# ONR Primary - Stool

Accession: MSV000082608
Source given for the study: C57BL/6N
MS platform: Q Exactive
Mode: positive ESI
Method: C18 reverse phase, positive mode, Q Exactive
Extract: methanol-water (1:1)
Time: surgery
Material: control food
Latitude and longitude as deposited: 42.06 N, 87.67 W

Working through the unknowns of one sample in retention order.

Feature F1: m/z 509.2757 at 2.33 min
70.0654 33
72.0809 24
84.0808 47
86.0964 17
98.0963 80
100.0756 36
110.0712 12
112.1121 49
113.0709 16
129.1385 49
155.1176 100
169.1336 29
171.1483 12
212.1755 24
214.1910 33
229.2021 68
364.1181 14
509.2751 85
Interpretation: Ranked ion formulas (unconfirmed): C28H37N4O5+, score 0.50. If right, neutral C28H36N4O5, [M+H]+. Assuming C28H37N4O5+: main product ions: 364.1181 C21H18NO5+, 229.2021 C11H25N4O+, 214.1910 C11H24N3O+, 212.1755 C11H22N3O+, 171.1483 C9H19N2O+, 169.1336 C9H17N2O+, 155.1176 C8H15N2O+, 129.1385 C7H17N2+, 113.0709 C5H9N2O+, 112.1121 C7H14N+, 110.0712 C5H8N3+, 100.0756 C5H10NO+, 98.0963 C6H12N+, 86.0964 C5H12N+, 84.0808 C5H10N+, 72.0809 C4H10N+, 70.0654 C4H8N+. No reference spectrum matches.

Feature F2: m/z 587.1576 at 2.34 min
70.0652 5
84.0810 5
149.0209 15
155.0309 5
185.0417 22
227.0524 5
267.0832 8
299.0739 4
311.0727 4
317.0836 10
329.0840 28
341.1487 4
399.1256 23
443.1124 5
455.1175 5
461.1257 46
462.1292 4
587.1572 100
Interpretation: Precursor loses C5H8O4 to 455.1175. Low-mass fragments fit 84.0810 C5H10N+, 70.0652 C4H8N+. Formula: undetermined. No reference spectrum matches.

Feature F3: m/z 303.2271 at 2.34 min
69.0450 14 C3H5N2+
72.0446 24 C3H6NO+
72.0810 86 C4H10N+
84.0808 75 C5H10N+
96.0555 27
116.0817 14
118.0497 84 C4H8NO3+
130.0861 48 C6H12NO2+
159.0914 28 C10H11N2+
170.1286 94
188.0704 79
202.1546 19
205.0971 50
229.1909 57 C12H25N2O2+ loss of C3H6O2
244.1533 22 C12H22NO4+ loss of C3H9N
271.1759 100
287.1376 14
303.2283 44 C15H31N2O4+ (precursor)
Interpretation: Likely formula C15H30N2O4 ([M+H]+, ion C15H31N2O4+). A better scan would help confirm this.

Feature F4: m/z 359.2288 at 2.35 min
55.0548 4 C4H7+
70.0652 9 C4H8N+
72.0810 100 C4H10N+
84.0446 6 C4H6NO+
84.0808 11 C5H10N+
86.0964 23 C5H12N+
117.1021 26 C5H13N2O+
129.1021 5 C6H13N2O+
132.1019 4 C6H14NO2+
143.1181 4 C7H15N2O+
167.1067 6 C10H15O2+
194.0807 7 C10H12NO3+
197.1285 5 C10H17N2O2+
211.1074 15 C10H15N2O3+
228.1339 27 C10H18N3O3+
242.1498 15 C11H20N3O3+
243.1338 10 C11H19N2O4+
260.1616 5
Interpretation: [M+H]+ of C16H30N4O5; a weak lead is Val-Gln-Ile, CCC(C)C(NC(=O)C(CCC(N)=O)NC(=O)C(N)C(C)C)C(=O)O or something close to it.
Possible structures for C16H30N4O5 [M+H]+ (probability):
  15% Val-Gln-Ile, CCC(C)C(NC(=O)C(CCC(N)=O)NC(=O)C(N)C(C)C)C(=O)O
  13% Val-Gln-Leu, CC(C)CC(NC(=O)C(CCC(N)=O)NC(=O)C(N)C(C)C)C(=O)O
  72% something else

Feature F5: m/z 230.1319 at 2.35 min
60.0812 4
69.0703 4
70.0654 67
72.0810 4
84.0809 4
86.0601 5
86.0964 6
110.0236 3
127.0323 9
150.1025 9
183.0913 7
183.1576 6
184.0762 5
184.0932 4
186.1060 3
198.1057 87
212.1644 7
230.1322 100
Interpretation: Precursor loses CH4O to 198.1057. Low-mass fragments fit 86.0964 C5H12N+, 86.0601 C4H8NO+, 70.0654 C4H8N+. Ranked ion formulas (unconfirmed): C10H20N3OS+, score 0.16. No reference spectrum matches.

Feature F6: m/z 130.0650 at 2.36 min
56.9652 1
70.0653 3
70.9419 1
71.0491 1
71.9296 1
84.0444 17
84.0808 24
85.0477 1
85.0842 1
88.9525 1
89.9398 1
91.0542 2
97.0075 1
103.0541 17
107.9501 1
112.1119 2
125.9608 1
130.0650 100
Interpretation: Best ion formula, uncertain: C9H8N+.

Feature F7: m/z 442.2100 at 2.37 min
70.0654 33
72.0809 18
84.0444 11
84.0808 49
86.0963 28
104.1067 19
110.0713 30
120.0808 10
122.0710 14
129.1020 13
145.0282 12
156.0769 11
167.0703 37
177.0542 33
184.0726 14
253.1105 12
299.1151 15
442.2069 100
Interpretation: Low-mass fragments fit 156.0769 C6H10N3O2+, 129.1020 C6H13N2O+, 122.0710 C6H8N3+, 120.0808 C8H10N+, 110.0713 C5H8N3+, 104.1067 C5H14NO+, 86.0963 C5H12N+, 84.0808 C5H10N+, 84.0444 C4H6NO+, 72.0809 C4H10N+, 70.0654 C4H8N+. Ranked ion formulas (unconfirmed): C21H33ClN3O5+, score 0.10. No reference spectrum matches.

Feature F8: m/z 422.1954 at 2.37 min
55.0547 8 C4H7+
70.0653 6 C4H8N+
72.0809 3
83.0856 22 C6H11+
84.0443 8 C4H6NO+
84.0807 6 C5H10N+
86.0964 3
97.0645 3
116.0163 6 C4H6NOS+
129.0656 3
130.0498 4
158.0269 100 C6H8NO2S+
159.0299 3
159.0839 26 C8H15OS+
176.0374 92 C6H10NO3S+
276.1258 43 C12H22NO4S+
293.1519 15 C12H25N2O4S+
333.1473 10 C14H25N2O5S+ loss of C3H7NO2
Interpretation: Likely formula C17H31N3O7S ([M+H]+, ion C17H32N3O7S+).

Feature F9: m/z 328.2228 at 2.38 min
70.0654 100 C4H8N+
72.0809 6 C4H10N+
84.0809 3
86.0964 13 C5H12N+
88.0393 4 C3H6NO2+
136.0756 11 C8H10NO+
169.1334 22 C9H17N2O+
183.1490 41 C10H19N2O+
197.1282 11 C10H17N2O2+
211.1440 18 C11H19N2O2+
215.1391 4
231.1704 8 C11H23N2O3+ loss of C5H7NO
269.1322 2
328.2227 5 C16H30N3O4+ (precursor)
Interpretation: [M+H]+ of C16H29N3O4; a weak lead is CCC(C)C(NC(=O)C1CCCN1C(=O)C(N)C(C)C)C(=O)O or something close to it.
Possible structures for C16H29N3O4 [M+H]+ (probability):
  28% Ile-Pro-Val, CCC(C)C(N)C(=O)N1CCCC1C(=O)NC(C(=O)O)C(C)C
  10% Leu-Pro-Val, CC(C)CC(N)C(=O)N1CCCC1C(=O)NC(C(=O)O)C(C)C
  3% CCC(C)C(NC(=O)C1CCCN1C(=O)C(N)C(C)C)C(=O)O
  59% something else

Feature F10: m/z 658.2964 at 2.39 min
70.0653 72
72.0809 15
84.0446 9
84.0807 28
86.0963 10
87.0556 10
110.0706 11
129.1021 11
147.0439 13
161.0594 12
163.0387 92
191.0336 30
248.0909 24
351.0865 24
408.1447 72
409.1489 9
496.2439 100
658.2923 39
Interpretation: Precursor loses C6H10O5 to 496.2439. Low-mass fragments fit 129.1021 C6H13N2O+, 110.0706 C5H8N3+, 87.0556 C3H7N2O+, 86.0963 C5H12N+, 84.0807 C5H10N+, 84.0446 C4H6NO+, 72.0809 C4H10N+, 70.0653 C4H8N+. Ranked ion formulas (unconfirmed): C33H44N3O11+, score 0.13. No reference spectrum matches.

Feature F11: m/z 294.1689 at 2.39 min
84.0444 10 C4H6NO+
84.0808 17 C5H10N+
87.0441 15 C4H7O2+
88.0393 23 C3H6NO2+
94.0650 23 C6H8N+
104.0340 10 C3H6NO3+
120.0808 44 C8H10N+
146.0599 55 C9H8NO+
150.0774 100
158.0269 10
166.0859 15 C9H12NO2+
174.0394 11
174.0548 32
190.1227 15 C12H16NO+
202.0342 10
208.1329 20 C12H18NO2+ loss of C4H6O2
255.0647 16
294.1692 60 C16H24NO4+ (precursor)
Interpretation: Best ion formula, uncertain: C16H24NO4+. A better scan would help confirm this.

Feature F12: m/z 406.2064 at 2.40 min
70.0652 29
84.0808 33
85.0284 15 C4H5O2+
85.0647 60 C5H9O+
86.0964 44
131.0854 23 C10H11+
149.0961 23 C10H13O+
164.1067 36 C10H14NO+
167.1066 21 C10H15O2+
177.0546 32 C10H9O3+
191.1061 50 C12H15O2+
199.0365 20
209.1167 64 C12H17O3+
210.1116 23 C11H16NO3+
227.1273 69 C12H19O4+
230.1382 19 C11H20NO4+
323.1958 100
371.2172 22
Interpretation: Composition C18H32NO9+; not identified further.

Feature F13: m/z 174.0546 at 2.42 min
70.0654 11
91.0541 34 C7H7+ loss of C3HNO2
105.0697 16
117.0696 10
119.0491 23 C8H7O+ loss of C2HNO
119.0854 20
129.0696 10
131.0853 29
133.0648 15
133.1008 13
145.0647 9
145.1011 19
146.0598 100 C9H8NO+ loss of CO
147.0440 11 C9H7O2+ loss of HCN
147.0802 14
147.1168 10
159.0803 10
174.0533 7 C10H8NO2+ (precursor)
Interpretation: Likely formula C10H7NO2 ([M+H]+, ion C10H8NO2+).

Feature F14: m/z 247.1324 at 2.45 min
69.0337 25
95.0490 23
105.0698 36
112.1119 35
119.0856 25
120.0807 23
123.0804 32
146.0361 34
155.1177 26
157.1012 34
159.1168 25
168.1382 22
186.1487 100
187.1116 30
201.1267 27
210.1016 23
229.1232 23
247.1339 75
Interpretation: Precursor loses CH2O2 to 201.1267, C2H4O2 to 187.1116. Low-mass fragments fit 168.1382 C10H18NO+, 159.1168 C12H15+, 157.1012 C12H13+, 155.1177 C8H15N2O+, 123.0804 C8H11O+, 119.0856 C9H11+, 112.1119 C7H14N+, 105.0698 C8H9+, 95.0490 C6H7O+, 69.0337 C4H5O+. Formula: undetermined. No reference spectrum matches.

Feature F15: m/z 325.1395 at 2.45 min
69.0338 11 C4H5O+
70.0653 3
71.0494 6 C4H7O+
81.0336 13 C5H5O+
81.0447 4
84.0809 4
85.0283 3
86.0963 2
99.0439 9 C5H7O2+
117.0545 3
127.0500 6 C5H7N2O2+
175.0865 5 C10H11N2O+
191.0813 100 C10H11N2O2+ (piece *n1c(=O)c(=O)[nH]c2cc(C)c(C)cc21)
192.0848 5
265.0695 4
307.1277 26 C15H19N2O5+ loss of H2O
308.1295 2
325.1384 12 C15H21N2O6+ (precursor)
Interpretation: Likely Quinoxalinedione + 2Methyl +, Cc1cc2[nH]c(=O)c(=O)n(CC(O)C(O)C(O)CO)c2cc1C (C15H20N2O6, [M+H]+).
Possible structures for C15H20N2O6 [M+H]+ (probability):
  83% Quinoxalinedione + 2Methyl +, Cc1cc2[nH]c(=O)c(=O)n(CC(O)C(O)C(O)CO)c2cc1C
  17% something else

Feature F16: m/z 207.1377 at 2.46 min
85.0285 24 C4H5O2+
91.0542 42 C7H7+
95.0855 17 C7H11+
105.0699 16 C8H9+
119.0491 84 C8H7O+ loss of C5H12O
119.0856 24 C9H11+ loss of C4H8O2
123.0803 19 C8H11O+ loss of C5H8O
123.1167 25 C9H15+ loss of C4H4O2
147.0439 69
147.0802 13 C10H11O+ loss of C3H8O
147.1167 26 C11H15+ loss of C2H4O2
149.0960 21 C10H13O+ loss of C3H6O
161.1321 11 C12H17+ loss of CH2O2
162.0549 14
175.0388 100
189.1270 29 C13H17O+ loss of H2O
192.0414 21
207.1373 55 C13H19O2+ (precursor)
Interpretation: Composition C13H19O2+; not identified further.
Possible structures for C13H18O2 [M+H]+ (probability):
  8% 3,5,5-trimethyl-4-[(E)-3-oxobut-1-enyl]cyclohex-2-en-1-one, CC(=O)C=CC1C(C)=CC(=O)CC1(C)C
  3% 4-Oxo-b-ionone, CC(=O)C=CC1=C(C)C(=O)CCC1(C)C
  89% something else

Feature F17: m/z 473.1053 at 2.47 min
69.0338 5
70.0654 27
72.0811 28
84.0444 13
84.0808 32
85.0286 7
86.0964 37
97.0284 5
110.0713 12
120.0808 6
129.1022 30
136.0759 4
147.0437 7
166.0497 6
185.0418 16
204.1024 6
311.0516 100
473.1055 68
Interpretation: Precursor loses C6H10O5 to 311.0516. Low-mass fragments fit 129.1022 C6H13N2O+, 120.0808 C8H10N+, 110.0713 C5H8N3+, 97.0284 C5H5O2+, 86.0964 C5H12N+, 85.0286 C4H5O2+, 84.0808 C5H10N+, 84.0444 C4H6NO+, 72.0811 C4H10N+, 70.0654 C4H8N+. Formula: undetermined. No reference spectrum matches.

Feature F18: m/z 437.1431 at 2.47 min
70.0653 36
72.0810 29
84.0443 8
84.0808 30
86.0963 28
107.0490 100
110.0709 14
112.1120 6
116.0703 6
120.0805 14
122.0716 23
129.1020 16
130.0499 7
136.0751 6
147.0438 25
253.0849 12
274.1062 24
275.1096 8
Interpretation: Low-mass fragments fit 130.0499 C5H8NO3+, 129.1020 C6H13N2O+, 120.0805 C8H10N+, 116.0703 C5H10NO2+, 112.1120 C7H14N+, 110.0709 C5H8N3+, 107.0490 C7H7O+, 86.0963 C5H12N+, 84.0808 C5H10N+, 84.0443 C4H6NO+, 72.0810 C4H10N+, 70.0653 C4H8N+. Formula: undetermined. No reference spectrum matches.

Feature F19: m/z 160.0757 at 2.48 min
62.0604 4
86.0600 6
87.0441 13
91.0541 5 C7H7+ loss of C3H3NO
103.0540 3 C8H7+ loss of C2H3NO
105.0700 20 C8H9+ loss of C2HNO
114.0549 31
115.0542 4 C9H7+ loss of CH3NO
117.0571 4 C8H7N+•
117.0699 3 C9H9+ loss of HNCO
118.0651 9 C8H8N+ loss of C2H2O
119.0854 4
131.0852 5
132.0805 13 C9H10N+ loss of CO
133.0648 7 C9H9O+ loss of HCN
133.1012 6
145.0523 17 C9H7NO+•
160.0756 100 C10H10NO+ (precursor)
Interpretation: Composition C10H10NO+; not identified further. May be an in-source fragment.

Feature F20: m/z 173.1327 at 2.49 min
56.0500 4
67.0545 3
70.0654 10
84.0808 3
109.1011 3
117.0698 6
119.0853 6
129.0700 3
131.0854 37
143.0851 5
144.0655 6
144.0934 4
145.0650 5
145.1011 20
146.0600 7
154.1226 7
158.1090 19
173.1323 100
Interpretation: Precursor loses C2H4 to 145.1011, C3H6 to 131.0854, C4H8 to 117.0698. Low-mass fragments fit 145.1011 C11H13+, 143.0851 C11H11+, 131.0854 C10H11+, 129.0700 C10H9+, 119.0853 C9H11+, 117.0698 C9H9+, 67.0545 C5H7+. Formula: undetermined. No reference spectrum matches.

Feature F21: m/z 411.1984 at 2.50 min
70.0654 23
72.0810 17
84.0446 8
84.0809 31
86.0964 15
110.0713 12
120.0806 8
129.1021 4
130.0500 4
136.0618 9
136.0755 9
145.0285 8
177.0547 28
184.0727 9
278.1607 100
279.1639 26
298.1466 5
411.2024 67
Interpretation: Low-mass fragments fit 136.0755 C8H10NO+, 136.0618 C5H6N5+, 120.0806 C8H10N+, 110.0713 C5H8N3+, 86.0964 C5H12N+, 84.0809 C5H10N+, 84.0446 C4H6NO+, 72.0810 C4H10N+, 70.0654 C4H8N+. Ranked ion formulas (unconfirmed): C17H27N6O6+, score 0.22. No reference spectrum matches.

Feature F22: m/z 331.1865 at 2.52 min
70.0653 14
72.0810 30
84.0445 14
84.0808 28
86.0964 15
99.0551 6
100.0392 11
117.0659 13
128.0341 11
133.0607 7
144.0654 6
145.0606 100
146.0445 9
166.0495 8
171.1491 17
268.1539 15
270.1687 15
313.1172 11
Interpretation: Low-mass fragments fit 171.1491 C9H19N2O+, 145.0606 C5H9N2O3+, 144.0654 C6H10NO3+, 128.0341 C5H6NO3+, 117.0659 C4H9N2O2+, 100.0392 C4H6NO2+, 99.0551 C4H7N2O+, 86.0964 C5H12N+, 84.0808 C5H10N+, 84.0445 C4H6NO+, 72.0810 C4H10N+, 70.0653 C4H8N+. Ranked ion formulas (unconfirmed): C15H27N2O6+, score 0.24. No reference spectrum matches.

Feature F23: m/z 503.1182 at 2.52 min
70.0653 4
72.0809 3
84.0808 3
85.0285 3
86.0965 5
255.0648 11 C15H11O4+
267.0647 20 C16H11O4+
268.0729 4
279.0647 17 C17H11O4+
297.0751 100 C17H13O5+
298.0785 8
307.0952 5 C19H15O4+
321.0754 19 C19H13O5+
335.0914 4
363.0859 9 C21H15O6+
381.0969 4
467.0988 3
485.1070 3
Interpretation: Tentatively O=C(O)CC(=O)OCC1OC(c2c(O)ccc3c(=O)c(-c4ccc(O)cc4)coc23)C(O)C(O)C1O (C24H22O12, [M+H]+).
Possible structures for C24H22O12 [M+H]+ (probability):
  53% O=C(O)CC(=O)OCC1OC(c2c(O)ccc3c(=O)c(-c4ccc(O)cc4)coc23)C(O)C(O)C1O
  47% something else

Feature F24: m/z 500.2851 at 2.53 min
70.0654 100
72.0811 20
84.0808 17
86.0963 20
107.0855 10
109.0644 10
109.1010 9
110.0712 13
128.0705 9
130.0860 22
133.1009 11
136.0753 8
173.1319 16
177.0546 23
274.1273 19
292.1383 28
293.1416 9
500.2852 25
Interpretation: Ranked ion formulas (unconfirmed): C25H42NO9+, score 0.83. Assuming C25H42NO9+: assigned ions: 292.1383 C12H22NO7+, 274.1273 C12H20NO6+, 177.0546 C10H9O3+, 173.1319 C13H17+, 133.1009 C10H13+, 109.1010 C8H13+, 109.0644 C7H9O+, 107.0855 C8H11+. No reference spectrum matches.

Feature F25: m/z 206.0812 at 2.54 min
91.0542 8 C7H7+
95.0855 16
118.0650 85 C8H8N+ (piece *c1c[nH]c2ccccc12)
119.0491 12 C8H7O+ loss of C3H5NO2
120.0807 100 C8H10N+ loss of C3H2O3
123.0803 16 C8H11O+ loss of C3HNO2
130.0650 49 C9H8N+ indolylmethyl (quinolinium)
132.0807 18 C9H10N+ (piece *Cc1c[nH]c2ccccc12)
144.0807 13 C10H10N+ loss of CH2O3
146.0599 65 C9H8NO+ loss of C2H4O2
147.0439 9 C9H7O2+ loss of C2H5NO
149.0960 16
160.0756 74 C10H10NO+ loss of CH2O2
170.0599 41 C11H8NO+ loss of 2 H2O
175.0389 13 C10H7O3+ loss of CH5N
188.0704 93 C11H10NO2+ loss of H2O
189.1271 9
206.0809 62 C11H12NO3+ (precursor)
Interpretation: Likely Indolelactic acid, O=C(O)C(O)Cc1c[nH]c2ccccc12 (C11H11NO3, [M+H]+). Class: Indoles and derivatives.
Possible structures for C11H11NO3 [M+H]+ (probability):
  88% Indolelactic acid, O=C(O)C(O)Cc1c[nH]c2ccccc12
  12% something else
